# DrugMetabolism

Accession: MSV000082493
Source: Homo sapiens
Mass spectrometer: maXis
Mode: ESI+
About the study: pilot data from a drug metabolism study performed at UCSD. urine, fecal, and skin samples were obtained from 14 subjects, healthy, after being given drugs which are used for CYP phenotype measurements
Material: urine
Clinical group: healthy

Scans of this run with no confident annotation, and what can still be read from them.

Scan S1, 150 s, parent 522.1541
0-10% | 105.0387 / 135.1137 [C5H15N2O2+] / 146.0780 / 149.0706 [C8H9N2O+] / 166.0822 [C4H12N3O4+] / 197.8907 / 198.0637 [C11H8N3O+] / 255.9020 / 265.1566 / 266.9527 [C5H3N2O9S+] / 324.1104 / 329.1157 / 331.0917 / 344.0991 / 345.1563 / 347.1130 / 347.7849 / 348.1286 / 370.9016 / 374.0874 / 376.0981 / 424.8972 / 430.7354 / 436.8817 / 439.7482 / 478.8028 / 489.0507 / 489.1554 / 489.1938 / 490.1755 [C23H28N3O9+ loss of S] / 491.8833 / 520.0725 / 520.1259 / 520.3614
10-50% | 346.1200 [C17H20N3O3S+]
50-100% | 522.1556 [C23H28N3O9S+ precursor]
-> Ion formula probably C23H28N3O9S+. This scan alone may not settle the call. Estimated probability 0.68.

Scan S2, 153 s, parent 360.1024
0-10% | 122.0550 / 123.0644 [C4H11O4+] / 150.0540 [C8H8NO2+] / 150.0764 [C5H12NO4+] / 151.0591 / 155.1161 / 164.0783 / 165.0074 / 168.0620 / 172.8911 / 180.0086 / 180.0324 [C5H10NO4S+] / 181.0757 [C12H9N2+] / 198.0211 [C8H8NO3S+] / 199.0200 [C12H7OS+] / 210.0173 / 214.0319 [C12H8NOS+] / 238.8883 / 255.1172 / 273.1269 / 282.0831 [C15H12N3O3+ loss of C2H6OS] / 285.1131 / 299.0778 / 301.0228 / 301.1161 [C16H17N2O4+ loss of CHNS] / 312.0946 [C16H14N3O4+ loss of CH4S] / 313.0360 / 326.1165 / 328.1238 / 329.1252 / 344.0764 / 358.0892
10-50% | 149.0688 [C8H9N2O+] / 212.0354 / 327.1196
50-100% | 360.1009 [C17H18N3O4S+ precursor]
-> [M+H]+ of C17H17N3O4S; probably Omeprazole sulfide 5-carboxylic acid, COc1ccc2nc(SCc3ncc(C(=O)O)c(OC)c3C)[nH]c2c1 or a near isomer. Estimated probability 0.74.
Structure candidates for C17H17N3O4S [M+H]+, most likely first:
  Omeprazole sulfide 5-carboxylic acid, COc1ccc2nc(SCc3ncc(C(=O)O)c(OC)c3C)[nH]c2c1 0.45
  something else 0.55

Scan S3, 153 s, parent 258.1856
0-10% | 84.0403 / 89.0540 / 111.0758 / 116.0608 / 128.1041 / 129.0687 [C10H9+] / 133.0427 / 133.0677 / 145.0622 / 145.0788 / 159.0167 / 159.0805 [C11H11O+ loss of C6H13N] / 173.1077 / 180.1716 / 186.1068 / 200.1215 / 215.1209 / 227.1452 / 231.0984 / 232.1641 / 233.9216 / 236.9352 / 239.0866 / 241.0236 / 242.1724 / 245.0576 / 253.9781
10-50% | 157.0650 [C11H9O+] / 199.1108 [C14H15O+ loss of C3H9N]
50-100% | 201.1267 [C14H17O+ loss of C3H7N] / 258.1849 [C17H24NO+ precursor]
-> Composition C17H24NO+; not identified further. Likely class: Morphinans. This scan alone may not settle the call. Estimated probability 0.94.

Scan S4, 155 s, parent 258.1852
0-10% | 115.0489 / 121.0601 / 159.0790 [C11H11O+ loss of C6H13N] / 198.0346 / 232.9833 / 242.1167 / 246.0460
10-50% | 133.0605 / 199.1099 [C14H15O+ loss of C3H9N]
50-100% | 201.1257 [C14H17O+ loss of C3H7N] / 258.1868 [C17H24NO+ precursor]
-> Composition C17H24NO+; not identified further. Likely class: Morphinans. This scan alone may not settle the call. Estimated probability 0.94.

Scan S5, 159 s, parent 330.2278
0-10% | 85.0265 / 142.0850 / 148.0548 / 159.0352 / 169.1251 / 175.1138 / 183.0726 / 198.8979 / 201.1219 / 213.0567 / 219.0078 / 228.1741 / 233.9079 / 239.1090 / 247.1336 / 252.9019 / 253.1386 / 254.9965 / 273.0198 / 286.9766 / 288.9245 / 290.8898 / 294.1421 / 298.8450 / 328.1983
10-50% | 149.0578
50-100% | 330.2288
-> Ion formula probably C17H32NO5+. This scan alone may not settle the call.

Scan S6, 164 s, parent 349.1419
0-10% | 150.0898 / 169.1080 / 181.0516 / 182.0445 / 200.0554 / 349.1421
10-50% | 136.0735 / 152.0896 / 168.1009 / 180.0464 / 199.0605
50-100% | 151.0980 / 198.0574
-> Ion formula probably C20H22NaO4+. Another ion of the same compound would help confirm this. Much of the strong signal is not assigned to this ion.

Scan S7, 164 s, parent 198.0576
0-10% | 91.0402 / 124.0548 / 133.0376 / 136.0030 / 138.0486 / 138.0654 / 150.0882 / 151.0807 / 151.9767 / 156.9586 / 162.0374 [C9H8NS+ loss of 2 H2O] / 163.0540 / 165.0253 / 168.0636 / 174.9496 / 176.9704 / 181.0241 / 181.0559 / 182.0416 / 183.0478 / 184.0217
10-50% | 180.0455 [C9H10NOS+ loss of H2O]
50-100% | 198.0574 [C9H12NO2S+ precursor]
-> Ion C9H12NO2S+, likely [M+H]+ of C9H11NO2S; structure open. This scan alone may not settle the call. Estimated probability 0.78.

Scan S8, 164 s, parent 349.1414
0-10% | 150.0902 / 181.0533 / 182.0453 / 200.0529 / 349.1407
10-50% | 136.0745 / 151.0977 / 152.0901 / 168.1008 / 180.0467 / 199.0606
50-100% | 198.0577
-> Ion formula probably C20H22NaO4+. Another ion of the same compound would help confirm this. Much of the strong signal is not assigned to this ion.

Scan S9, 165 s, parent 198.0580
0-10% | 91.0495 / 124.0039 / 152.1062 / 156.9692 / 164.9865 / 165.0238 / 179.1061 / 180.1062 / 181.0554 / 182.0522
10-50% | 166.0704 / 167.0755
50-100% | 180.0468 [C9H10NOS+ loss of H2O] / 198.0579 [C9H12NO2S+ precursor]
-> Ion formula probably C9H12NO2S+. Estimated probability 0.50.

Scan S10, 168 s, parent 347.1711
0-10% | 93.0662 / 107.0826 / 136.1207 / 137.1319 / 142.0179 / 151.0977 / 165.1248 / 177.0372 [C6H9O6+] / 198.0579 / 199.0755 / 247.1351 / 265.1442 [C15H21O4+ loss of CH6O4] / 283.1497 / 293.1398 [C16H21O5+ loss of 3 H2O] / 312.1564 / 329.1616 / 345.1647 / 347.1690
10-50% | 141.0162 [C6H5O4+] / 154.1287 / 159.0276 [C6H7O5+] / 171.1358 [C10H19O2+] / 311.1493 [C16H23O6+ loss of 2 H2O]
50-100% | 135.1150 [C10H15+] / 153.1264 [C10H17O+]
-> Ion C16H27O8+, likely [M+H]+ of C16H26O8; structure open. Estimated probability 0.72.

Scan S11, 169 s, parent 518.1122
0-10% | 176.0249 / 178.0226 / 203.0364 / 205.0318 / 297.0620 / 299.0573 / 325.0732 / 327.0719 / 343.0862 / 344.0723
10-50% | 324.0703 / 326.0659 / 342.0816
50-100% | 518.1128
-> [M+H]+ of C24H21ClFN3O7; a weak lead is 1-hydroxymidazolam beta-glucuronide, O=C(O)C1OC(OCc2ncc3n2-c2ccc(Cl)cc2C(c2ccccc2F)=NC3)C(O)C(O)C1O or something close to it. Likely class: Benzodiazepines. Estimated probability 0.67.
Structure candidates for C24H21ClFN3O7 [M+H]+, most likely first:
  1-hydroxymidazolam beta-glucuronide, O=C(O)C1OC(OCc2ncc3n2-c2ccc(Cl)cc2C(c2ccccc2F)=NC3)C(O)C(O)C1O 0.67
  4-hydroxymidazolam beta-glucuronide, Cc1ncc2n1-c1ccc(Cl)cc1C(c1ccccc1F)=NC2OC1OC(C(=O)O)C(O)C(O)C1O 0.05
  something else 0.28

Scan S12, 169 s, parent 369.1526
0-10% | 141.0222 / 145.1086 / 181.0140 [C8H5O5+] / 190.0811 / 195.1336 [C10H20NaO2+] / 199.0222 / 200.0224 / 213.0520 [C13H9O3+] / 215.0349 / 215.9705 / 217.0308 [C6H10NaO7+] / 275.8789 / 290.9301 / 297.1149 / 308.9720 / 335.0626 / 338.9969 / 344.0797 / 346.9748 / 349.0055 / 349.2549 / 367.2153
10-50% | 193.1184 [C10H18NaO2+]
50-100% | 369.1519 [C16H26NaO8+ precursor]
-> Ion formula probably C16H26NaO8+. Estimated probability 0.67.

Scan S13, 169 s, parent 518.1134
0-10% | 178.0206 / 203.0376 / 205.0346 / 297.0581 [C17H11ClFN2+] / 325.0749 / 327.0733 / 343.0806 / 344.0771 / 487.5500
10-50% | 324.0714 / 326.0692 / 342.0807 [C18H14ClFN3O+]
50-100% | 518.1131 [C24H22ClFN3O7+ precursor]
-> [M+H]+ of C24H21ClFN3O7; a weak lead is 1-hydroxymidazolam beta-glucuronide, O=C(O)C1OC(OCc2ncc3n2-c2ccc(Cl)cc2C(c2ccccc2F)=NC3)C(O)C(O)C1O or something close to it. Likely class: Benzodiazepines. Estimated probability 0.67.
Structure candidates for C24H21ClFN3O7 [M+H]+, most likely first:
  1-hydroxymidazolam beta-glucuronide, O=C(O)C1OC(OCc2ncc3n2-c2ccc(Cl)cc2C(c2ccccc2F)=NC3)C(O)C(O)C1O 0.67
  4-hydroxymidazolam beta-glucuronide, Cc1ncc2n1-c1ccc(Cl)cc1C(c1ccccc1F)=NC2OC1OC(C(=O)O)C(O)C(O)C1O 0.05
  something else 0.28

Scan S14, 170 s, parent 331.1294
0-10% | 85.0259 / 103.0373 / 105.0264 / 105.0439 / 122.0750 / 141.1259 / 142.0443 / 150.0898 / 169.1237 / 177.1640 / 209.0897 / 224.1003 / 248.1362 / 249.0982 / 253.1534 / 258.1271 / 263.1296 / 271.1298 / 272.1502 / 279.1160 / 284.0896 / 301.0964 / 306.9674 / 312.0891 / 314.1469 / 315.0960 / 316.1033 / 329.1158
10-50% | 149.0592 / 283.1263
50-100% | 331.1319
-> Neutral losses: CH4S to 283.1263. Fragments with one fitting formula: 103.0373 C4H7O3+. Formula: undetermined. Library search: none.

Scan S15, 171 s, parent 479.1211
0-10% | 155.1129 / 173.0649 / 178.0516 / 179.0334 [C9H7O4+] / 184.9069 / 187.1456 / 191.1822 / 196.9909 / 217.1545 / 230.0484 / 247.1703 / 249.1964 / 255.0602 / 275.0230 [C6H11O12+] / 286.9254 / 298.1567 / 301.0392 / 301.1416 / 301.1748 / 304.1750 / 305.0946 / 305.1657 / 338.9281 / 359.1093 [C19H19O7+] / 368.0751 / 371.0396 / 373.9871 / 381.1031 / 388.1685 / 449.1024 [C21H21O11+ loss of CH2O] / 458.7720 / 459.1255 / 477.0852
10-50% | 177.0505 / 304.0863
50-100% | 303.0876 [C16H15O6+]
-> Ion formula probably C22H23O12+. Estimated probability 0.57.

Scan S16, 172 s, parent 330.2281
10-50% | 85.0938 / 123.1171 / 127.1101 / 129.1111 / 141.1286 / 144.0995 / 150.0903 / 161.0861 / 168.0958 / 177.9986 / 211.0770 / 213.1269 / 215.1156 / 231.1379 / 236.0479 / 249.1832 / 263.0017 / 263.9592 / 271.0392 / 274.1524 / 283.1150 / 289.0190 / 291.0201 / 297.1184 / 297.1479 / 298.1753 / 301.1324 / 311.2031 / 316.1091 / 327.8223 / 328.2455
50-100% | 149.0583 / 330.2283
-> Composition C17H32NO5+; not identified further. This scan alone may not settle the call.
